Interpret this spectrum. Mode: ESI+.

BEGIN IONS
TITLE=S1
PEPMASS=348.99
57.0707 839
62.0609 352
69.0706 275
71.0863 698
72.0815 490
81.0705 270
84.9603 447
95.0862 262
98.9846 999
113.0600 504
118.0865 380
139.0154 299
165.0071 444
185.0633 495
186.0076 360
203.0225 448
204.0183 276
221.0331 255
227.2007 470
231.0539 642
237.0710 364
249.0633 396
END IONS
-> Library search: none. Formula: undetermined. Low-mass fragments fit 118.0865 C5H12NO2+, 113.0600 C6H9O2+, 95.0862 C7H11+, 81.0705 C6H9+, 72.0815 C4H10N+, 71.0863 C5H11+, 69.0706 C5H9+, 62.0609 C2H8NO+, 57.0707 C4H9+. tR 22.6 min.

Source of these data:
Organism or sample type: Theonella swinhoei
Instrument: Q Exactive
Preparation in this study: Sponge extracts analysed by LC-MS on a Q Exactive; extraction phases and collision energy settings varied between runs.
Study: Theonella swinhoei (white chemotype)
Repository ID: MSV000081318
